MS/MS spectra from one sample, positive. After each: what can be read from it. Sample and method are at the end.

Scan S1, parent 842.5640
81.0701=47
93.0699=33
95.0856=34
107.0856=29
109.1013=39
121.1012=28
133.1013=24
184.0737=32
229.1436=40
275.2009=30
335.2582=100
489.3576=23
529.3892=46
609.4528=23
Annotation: Fragments with one fitting formula: 133.1013 C10H13+, 121.1012 C9H13+, 109.1013 C8H13+, 107.0856 C8H11+, 95.0856 C7H11+, 93.0699 C7H9+, 81.0701 C6H9+. Eluted at 321 s.

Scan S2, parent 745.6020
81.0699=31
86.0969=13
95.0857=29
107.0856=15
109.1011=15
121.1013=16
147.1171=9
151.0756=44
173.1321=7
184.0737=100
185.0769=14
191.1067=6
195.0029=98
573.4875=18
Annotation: Fragments with one fitting formula: 173.1321 C13H17+, 147.1171 C11H15+, 121.1013 C9H13+, 109.1011 C8H13+, 107.0856 C8H11+, 95.0857 C7H11+, 86.0969 C5H12N+, 81.0699 C6H9+. Eluted at 461 s.

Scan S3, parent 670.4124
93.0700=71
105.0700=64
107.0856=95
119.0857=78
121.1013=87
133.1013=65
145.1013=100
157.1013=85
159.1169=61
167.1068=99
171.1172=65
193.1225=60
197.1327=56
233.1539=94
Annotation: Fragments with one fitting formula: 171.1172 C13H15+, 159.1169 C12H15+, 157.1013 C12H13+, 145.1013 C11H13+, 133.1013 C10H13+, 121.1013 C9H13+, 119.0857 C9H11+, 107.0856 C8H11+, 105.0700 C8H9+, 93.0700 C7H9+. Ranked ion formulas (unconfirmed): C42H56NO6+ (score 0.11, explains 100%). Eluted at 335 s.

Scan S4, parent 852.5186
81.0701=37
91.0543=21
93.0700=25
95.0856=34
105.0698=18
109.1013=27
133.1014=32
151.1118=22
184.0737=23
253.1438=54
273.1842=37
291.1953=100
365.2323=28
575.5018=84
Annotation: Fragments with one fitting formula: 151.1118 C10H15O+, 133.1014 C10H13+, 109.1013 C8H13+, 105.0698 C8H9+, 95.0856 C7H11+, 93.0700 C7H9+, 91.0543 C7H7+, 81.0701 C6H9+. Eluted at 321 s.

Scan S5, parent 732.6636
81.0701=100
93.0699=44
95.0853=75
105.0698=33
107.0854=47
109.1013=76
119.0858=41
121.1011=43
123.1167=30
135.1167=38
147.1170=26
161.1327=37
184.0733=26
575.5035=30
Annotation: Likely formula C50H82O2 ([M+NH4]+, ion C50H86NO2+). Eluted at 423 s.
Annotated peaks: 81.0701 = C6H9+ | 93.0699 = C7H9+ | 95.0853 = C7H11+ | 105.0698 = C8H9+ | 107.0854 = C8H11+ | 109.1013 = C8H13+ | 119.0858 = C9H11+ | 121.1011 = C9H13+ | 123.1167 = C9H15+ | 135.1167 = C10H15+ | 147.1170 = C11H15+ | 161.1327 = C12H17+

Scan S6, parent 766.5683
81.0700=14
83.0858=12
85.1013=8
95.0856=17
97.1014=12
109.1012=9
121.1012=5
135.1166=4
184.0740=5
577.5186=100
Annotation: Fragments with one fitting formula: 109.1012 C8H13+, 97.1014 C7H13+, 95.0856 C7H11+, 85.1013 C6H13+, 83.0858 C6H11+, 81.0700 C6H9+. Eluted at 316 s.

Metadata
Organism or sample type: Cucumis melo
MS platform: Q Exactive
Study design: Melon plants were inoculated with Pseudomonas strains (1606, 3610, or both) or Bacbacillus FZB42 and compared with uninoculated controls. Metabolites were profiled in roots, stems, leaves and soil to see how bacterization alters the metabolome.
This injection: treatment: Bacillus FZB42; material: leaf 4
Dataset: bacterized plants
Tags: Bacterized plants
